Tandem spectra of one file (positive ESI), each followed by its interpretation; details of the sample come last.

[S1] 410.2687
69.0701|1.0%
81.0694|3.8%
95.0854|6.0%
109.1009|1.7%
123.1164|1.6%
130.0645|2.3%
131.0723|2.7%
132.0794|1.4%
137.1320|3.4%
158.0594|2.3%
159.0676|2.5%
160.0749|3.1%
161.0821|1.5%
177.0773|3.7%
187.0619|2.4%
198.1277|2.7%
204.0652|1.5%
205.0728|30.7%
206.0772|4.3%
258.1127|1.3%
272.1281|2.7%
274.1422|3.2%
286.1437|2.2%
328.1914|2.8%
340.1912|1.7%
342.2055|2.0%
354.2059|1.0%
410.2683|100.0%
Formula candidates: C26H36NO3+ 0.77. Top candidate: [M+H]+ of C26H35NO3. Under C26H36NO3+: assigned ions: 342.2055 C21H28NO3+, 340.1912 C21H26NO3+, 328.1914 C20H26NO3+, 286.1437 C17H20NO3+, 274.1422 C16H20NO3+, 272.1281 C16H18NO3+, 258.1127 C15H16NO3+, 204.0652 C11H10NO3+, 198.1277 C14H16N+, 160.0749 C10H10NO+, 158.0594 C10H8NO+, 132.0794 C9H10N+, 130.0645 C9H8N+, 123.1164 C9H15+, 109.1009 C8H13+, 95.0854 C7H11+, 81.0694 C6H9+. It comes off at 11.9 min.

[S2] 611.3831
95.0854|4.6% (C7H11+)
100.1120|17.2% (C6H14N+)
109.1008|10.0% (C8H13+)
123.1165|4.0% (C9H15+)
126.0367|26.0% (C6H8NS+)
128.1065|5.3% (C7H14NO+)
143.0630|4.2% (C6H11N2S+)
165.1636|17.2% (C12H21+)
166.1667|2.5%
169.0428|8.8% (C7H9N2OS+)
193.1586|9.6% (C13H21O+)
200.1101|10.3% (C10H18NOS+)
210.1850|5.8% (C13H24NO+)
227.1206|3.3% (C11H19N2OS+)
236.2006|2.5% (C15H26NO+)
270.1631|2.5% (C13H24N3OS+)
296.1428|4.8%
335.2150|31.2%
336.2181|6.0%
367.2414|13.7% (C20H35N2O2S+)
368.2449|3.1%
462.3151|9.1% (C26H44N3O2S+)
463.3175|2.3%
494.3418|9.4% (C27H48N3O3S+)
495.3454|2.5%
522.3365|6.8% (C28H48N3O4S+ (C3H7NO2 lost))
523.3401|3.0%
611.3839|100.0% (precursor)
Likely CCCC(CCC(C)C1OC(=O)C(C)NC(=O)C(C(C)CC)N(C)C(=O)C2(C)CSC(=N2)C(C)NC(=O)C1(C)C)OC or a close isomer (C31H54N4O6S, [M+H]+). Likely class: Peptidomimetics. It comes off at 11.9 min.
Possible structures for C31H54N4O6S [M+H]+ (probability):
CCCC(CCC(C)C1OC(=O)C(C)NC(=O)C(C(C)CC)N(C)C(=O)C2(C)CSC(=N2)C(C)NC(=O)C1(C)C)OC, p=75%
something else, p=25%

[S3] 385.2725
81.0695|16.1% (C6H9+)
93.0693|14.7% (C7H9+)
95.0850|45.4% (C7H11+)
97.0760|15.4%
105.0690|9.5% (C8H9+)
107.0851|16.0% (C8H11+)
109.1008|19.9% (C8H13+)
114.1021|100.0%
119.0849|13.4% (C9H11+)
121.1010|14.0% (C9H13+)
123.1156|7.5% (C9H15+)
133.1006|9.1% (C10H13+)
135.1159|11.1% (C10H15+)
137.1321|34.8%
145.1002|10.0% (C11H13+)
147.1163|7.7% (C11H15+)
149.1320|8.3% (C11H17+)
159.1163|8.5% (C12H15+)
161.1324|7.7% (C12H17+)
163.1476|8.8% (C12H19+)
177.1628|8.4% (C13H21+)
191.1795|12.0% (C14H23+)
203.1796|9.6% (C15H23+)
271.2415|11.2% (C20H31+)
365.2476|7.8%
378.2955|15.8%
383.2572|15.3%
385.2725|34.9% (precursor)
Ion formula C25H37O3+; adduct and structure open. Likely class: Prenol lipids. It comes off at 12.0 min.

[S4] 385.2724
81.0696|19.6% (C6H9+)
93.0700|8.4% (C7H9+)
95.0853|43.4% (C7H11+)
97.0756|9.3%
105.0699|14.9% (C8H9+)
107.0850|13.9% (C8H11+)
109.1012|14.9% (C8H13+)
114.1025|100.0%
119.0860|9.9% (C9H11+)
121.1013|13.2% (C9H13+)
123.1164|9.3% (C9H15+)
131.0849|7.4% (C10H11+)
133.1010|10.1% (C10H13+)
135.1168|10.5% (C10H15+)
137.1323|37.6%
145.1005|7.5% (C11H13+)
147.1165|10.3% (C11H15+)
149.1324|9.9% (C11H17+)
161.1320|8.1% (C12H17+)
177.1629|9.6% (C13H21+)
191.1802|7.8% (C14H23+)
203.1796|11.1% (C15H23+)
271.2419|9.7% (C20H31+)
346.2618|10.9%
365.2477|8.0%
378.2946|8.8%
383.2562|15.7%
385.2737|33.8% (precursor)
Ion formula C25H37O3+; adduct and structure open. It comes off at 12.0 min.

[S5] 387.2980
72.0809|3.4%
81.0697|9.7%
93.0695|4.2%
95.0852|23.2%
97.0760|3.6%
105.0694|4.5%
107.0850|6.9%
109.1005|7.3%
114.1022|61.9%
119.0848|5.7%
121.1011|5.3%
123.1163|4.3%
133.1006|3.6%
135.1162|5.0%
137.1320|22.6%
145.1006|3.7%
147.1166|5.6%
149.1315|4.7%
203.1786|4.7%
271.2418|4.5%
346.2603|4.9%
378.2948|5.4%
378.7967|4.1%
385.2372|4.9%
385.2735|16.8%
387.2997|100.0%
Tentative composition C24H39N2O2+. A better scan would help confirm this. It comes off at 12.0 min.

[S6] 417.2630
81.0696|27.7% (C6H9+)
91.0535|14.3% (C7H7+)
93.0695|18.8% (C7H9+)
95.0852|82.9% (C7H11+)
105.0695|17.5% (C8H9+)
107.0852|28.8% (C8H11+)
109.1006|47.5% (C8H13+)
121.1005|26.4% (C9H13+)
123.1161|39.6% (C9H15+)
131.0851|12.7% (C10H11+)
133.1009|15.9% (C10H13+)
135.1161|17.2% (C10H15+)
137.1319|99.2%
145.1005|12.9% (C11H13+)
147.0438|26.4% (C9H7O2+)
149.1316|19.0% (C11H17+)
175.0386|33.0% (C10H7O3+)
177.1632|21.9% (C13H21+)
193.0486|21.4% (C10H9O4+)
299.2366|33.4% (C21H31O+)
363.2302|12.5% (C25H31O2+ (3 H2O lost))
381.2421|27.2% (C25H33O3+ (2 H2O lost))
398.2691|13.1%
399.2531|55.3% (C25H35O4+ (H2O lost))
400.2836|76.9%
401.2715|25.1%
415.3026|14.3%
417.2636|100.0% (precursor)
Ion C25H37O5+, likely [M+H]+ of C25H36O5; structure open. It comes off at 12.0 min.
Possible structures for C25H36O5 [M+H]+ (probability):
manoalide, CC(=CCCC1=CCC(C2=CC(=O)OC2O)OC1O)CCC1=C(C)CCCC1(C)C, p=17%
CC(=CCCC(C=O)=CCC(O)C1=CC(=O)OC1O)CCC1=C(C)CCCC1(C)C, p=3%
something else, p=80%

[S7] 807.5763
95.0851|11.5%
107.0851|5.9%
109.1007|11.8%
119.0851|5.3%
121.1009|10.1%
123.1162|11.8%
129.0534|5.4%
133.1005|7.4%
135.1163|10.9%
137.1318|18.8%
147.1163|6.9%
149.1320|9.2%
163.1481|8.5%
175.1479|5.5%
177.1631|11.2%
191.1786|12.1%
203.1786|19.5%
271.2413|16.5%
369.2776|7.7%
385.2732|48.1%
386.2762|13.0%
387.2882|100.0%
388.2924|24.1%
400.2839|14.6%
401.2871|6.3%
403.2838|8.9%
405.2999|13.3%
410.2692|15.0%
Low-mass fragments fit 163.1481 C12H19+, 149.1320 C11H17+, 147.1163 C11H15+, 135.1163 C10H15+, 121.1009 C9H13+, 119.0851 C9H11+, 109.1007 C8H13+, 107.0851 C8H11+, 95.0851 C7H11+. It comes off at 11.8 min.

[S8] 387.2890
81.0696|10.1% (C6H9+)
91.0537|7.7% (C7H7+)
93.0695|12.9% (C7H9+)
95.0851|24.7% (C7H11+)
105.0695|14.2% (C8H9+)
107.0852|22.6% (C8H11+)
109.1010|18.4% (C8H13+)
119.0850|17.3% (C9H11+)
121.1007|21.1% (C9H13+)
123.1165|11.9% (C9H15+)
131.0851|10.4% (C10H11+)
133.1006|18.4% (C10H13+)
135.1165|12.5% (C10H15+)
137.1318|7.7%
145.1008|15.2% (C11H13+)
147.1164|16.2% (C11H15+)
149.1319|12.0% (C11H17+)
159.1163|12.5% (C12H15+)
161.1317|9.4% (C12H17+)
163.1474|10.9% (C12H19+)
173.1326|8.2% (C13H17+)
177.1635|13.2% (C13H21+)
191.1791|10.2% (C14H23+)
203.1788|22.0% (C15H23+)
271.2415|13.2% (C20H31+)
369.2789|10.7% (C25H37O2+ (H2O lost))
385.2732|26.6%
387.2889|100.0% (precursor)
Ion formula C25H39O3+; adduct and structure open. It comes off at 11.8 min.

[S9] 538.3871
81.0696|4.8% (C6H9+)
86.0961|5.2% (C5H12N+)
95.0846|7.6% (C7H11+)
114.1020|4.7%
124.9992|7.2% (C2H6O4P+)
137.1318|13.4%
184.0726|100.0% (C5H15NO4P+)
185.0762|4.9%
538.3863|33.2% (precursor)
A weak lead: LPC 19:0, C27H56NO7P, [M+H]+. A better scan would help confirm this. It comes off at 12.1 min.

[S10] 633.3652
137.1321|5.6%
435.1696|2.8% (C18H28N4NaO5S+)
435.2294|5.5%
544.3193|27.1%
545.3234|6.6%
546.3237|3.0%
633.3663|100.0% (precursor)
Tentative composition C31H54N4NaO6S+. It comes off at 12.0 min.
Possible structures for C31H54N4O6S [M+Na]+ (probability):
CCCC(CCC(C)C1OC(=O)C(C)NC(=O)C(C(C)CC)N(C)C(=O)C2(C)CSC(=N2)C(C)NC(=O)C1(C)C)OC, p=37%
something else, p=63%

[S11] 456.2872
81.0699|10.4% (C6H9+)
95.0851|29.8% (C7H11+)
105.0695|18.8% (C8H9+)
107.0847|8.3% (C8H11+)
109.0644|10.4% (C7H9O+)
119.0852|14.9% (C9H11+)
133.1003|11.1% (C10H13+)
137.1317|13.2%
147.1162|27.6% (C11H15+)
157.1006|37.9% (C12H13+)
175.1112|82.4% (C12H15O+)
176.1151|10.8%
192.1377|31.3% (C12H18NO+)
210.1040|15.2% (C12H17ClN+)
211.0879|84.0% (C12H16ClO+)
212.0926|11.6%
213.0851|27.7%
228.1142|33.4% (C12H19ClNO+)
406.2505|100.0% (C24H37ClNO2+ (CH6O2 lost))
407.2536|24.1%
408.2490|29.6%
424.2612|53.0% (C24H39ClNO3+ (CH4O lost))
425.2643|14.2%
426.2590|14.2%
438.2766|59.9% (C25H41ClNO3+ (H2O lost))
439.2801|15.5%
440.2753|22.3%
456.2875|74.6% (precursor)
Tentative composition C25H43ClNO4+. It comes off at 12.2 min.

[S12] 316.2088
93.0692|4.2% (C7H9+)
95.0855|5.4% (C7H11+)
107.0852|10.3% (C8H11+)
109.0516|4.2%
109.1003|4.4% (C8H13+)
124.0212|10.8% (C6H6NS+)
125.0277|5.3%
126.0364|5.8% (C6H8NS+)
138.0365|21.2% (C7H8NS+)
166.0679|6.9% (C9H12NS+)
220.1142|4.3% (C13H18NS+ (C7H12 lost))
232.1151|19.3% (C14H18NS+ (C6H12 lost))
314.2479|7.1%
316.2088|100.0% (precursor)
Tentative composition C20H30NS+. It comes off at 12.1 min.

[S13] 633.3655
114.1028|2.5% (C5H12N3+)
137.1324|5.6%
346.1204|2.6%
435.1679|4.4% (C18H28N4NaO5S+)
435.2281|4.9%
544.3188|25.5%
545.3227|7.2%
633.3661|100.0% (precursor)
Tentative composition C31H54N4NaO6S+. It comes off at 11.9 min.
Possible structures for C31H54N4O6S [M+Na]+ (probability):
CCCC(CCC(C)C1OC(=O)C(C)NC(=O)C(C(C)CC)N(C)C(=O)C2(C)CSC(=N2)C(C)NC(=O)C1(C)C)OC, p=37%
something else, p=63%

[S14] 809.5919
95.0852|9.3% (C7H11+)
107.0849|5.9% (C8H11+)
109.1009|10.1% (C8H13+)
119.0851|5.4% (C9H11+)
121.1008|7.7% (C9H13+)
123.1166|8.0% (C9H15+)
125.0588|5.0% (C7H9O2+)
129.0541|4.9% (C6H9O3+)
133.1009|6.2% (C10H13+)
135.1167|6.8% (C10H15+)
137.1323|11.8%
147.1160|7.6% (C11H15+)
149.1318|8.9% (C11H17+)
161.1319|4.9% (C12H17+)
163.1478|9.2% (C12H19+)
177.1635|9.0% (C13H21+)
191.1792|8.6% (C14H23+)
203.1787|16.6% (C15H23+)
263.1636|5.5% (C16H23O3+)
271.2420|7.1% (C20H31+)
369.2788|8.8% (C25H37O2+)
385.2733|22.8% (C25H37O3+)
386.2766|6.2%
387.2887|100.0% (C25H39O3+)
388.2926|27.9%
405.2992|13.6% (C25H41O4+)
410.2686|29.7%
411.2716|7.0%
Tentative composition C50H81O8+. It comes off at 11.9 min.

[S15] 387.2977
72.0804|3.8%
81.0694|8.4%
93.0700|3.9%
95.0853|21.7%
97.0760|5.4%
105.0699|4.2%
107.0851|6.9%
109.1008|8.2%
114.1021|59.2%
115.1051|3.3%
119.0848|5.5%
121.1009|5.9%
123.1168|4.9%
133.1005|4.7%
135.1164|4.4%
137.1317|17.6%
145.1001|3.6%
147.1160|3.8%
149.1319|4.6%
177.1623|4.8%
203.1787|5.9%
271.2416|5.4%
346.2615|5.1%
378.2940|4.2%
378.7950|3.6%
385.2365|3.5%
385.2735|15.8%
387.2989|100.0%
Tentative composition C24H39N2O2+. A better scan would help confirm this. It comes off at 12.0 min.

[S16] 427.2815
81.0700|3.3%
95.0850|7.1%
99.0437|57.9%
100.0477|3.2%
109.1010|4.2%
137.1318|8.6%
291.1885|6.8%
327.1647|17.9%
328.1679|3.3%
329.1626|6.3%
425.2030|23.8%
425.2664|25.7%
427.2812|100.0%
Ion formula C25H40NaO4+; adduct and structure open. Another ion of the same compound would help confirm this. It comes off at 11.9 min.

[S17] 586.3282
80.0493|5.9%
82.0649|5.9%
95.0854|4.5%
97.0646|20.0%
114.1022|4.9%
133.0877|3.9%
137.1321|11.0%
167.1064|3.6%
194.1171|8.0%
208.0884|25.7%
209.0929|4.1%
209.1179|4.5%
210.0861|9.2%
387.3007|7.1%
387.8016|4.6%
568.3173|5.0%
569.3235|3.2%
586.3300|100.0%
Mass differences fit H2O to 568.3173. Low-mass fragments fit 95.0854 C7H11+, 82.0649 C5H8N+, 80.0493 C5H6N+. Formula candidates: C35H44N3O5+ 0.09. It comes off at 12.1 min.

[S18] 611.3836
95.0854|4.0% (C7H11+)
100.1117|13.5% (C6H14N+)
109.1007|5.8% (C8H13+)
123.1161|3.4% (C9H15+)
126.0367|18.2% (C6H8NS+)
128.1070|4.6% (C7H14NO+)
137.1323|2.8%
143.0630|2.5% (C6H11N2S+)
165.1633|13.0% (C12H21+)
169.0426|6.6% (C7H9N2OS+)
193.1579|7.7% (C13H21O+)
200.1098|7.8% (C10H18NOS+)
210.1849|5.7% (C13H24NO+)
227.1202|2.5% (C11H19N2OS+)
236.2000|2.4% (C15H26NO+)
270.1630|2.0% (C13H24N3OS+)
296.1424|4.8%
335.2146|23.6%
336.2177|4.6%
367.2405|11.0% (C20H35N2O2S+)
394.2516|2.0% (C21H36N3O2S+)
462.3151|6.6% (C26H44N3O2S+)
463.3161|1.9%
494.3411|8.0%
495.3438|1.9%
522.3360|7.1% (C28H48N3O4S+ (C3H7NO2 lost))
523.3395|2.0%
611.3826|100.0% (precursor)
Likely CCCC(CCC(C)C1OC(=O)C(C)NC(=O)C(C(C)CC)N(C)C(=O)C2(C)CSC(=N2)C(C)NC(=O)C1(C)C)OC or a close isomer (C31H54N4O6S, [M+H]+). It comes off at 11.9 min.
Possible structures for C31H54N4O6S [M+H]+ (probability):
CCCC(CCC(C)C1OC(=O)C(C)NC(=O)C(C(C)CC)N(C)C(=O)C2(C)CSC(=N2)C(C)NC(=O)C1(C)C)OC, p=75%
something else, p=25%

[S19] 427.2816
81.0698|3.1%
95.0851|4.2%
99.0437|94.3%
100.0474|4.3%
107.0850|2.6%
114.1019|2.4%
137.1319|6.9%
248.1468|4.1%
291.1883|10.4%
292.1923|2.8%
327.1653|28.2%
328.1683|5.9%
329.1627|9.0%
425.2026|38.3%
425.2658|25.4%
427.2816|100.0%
Ion formula C25H40NaO4+; adduct and structure open. Another ion of the same compound would help confirm this. It comes off at 11.9 min.

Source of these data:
Source: Dictyonella (sponge)
Preparation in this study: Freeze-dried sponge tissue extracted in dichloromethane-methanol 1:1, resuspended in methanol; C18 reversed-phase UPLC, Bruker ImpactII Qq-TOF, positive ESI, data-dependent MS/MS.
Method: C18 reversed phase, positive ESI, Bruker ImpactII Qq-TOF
Material: frozen sponge tissue
Extract: dichloromethane-methanol (1:1)
Setting: Solomon Islands
Project: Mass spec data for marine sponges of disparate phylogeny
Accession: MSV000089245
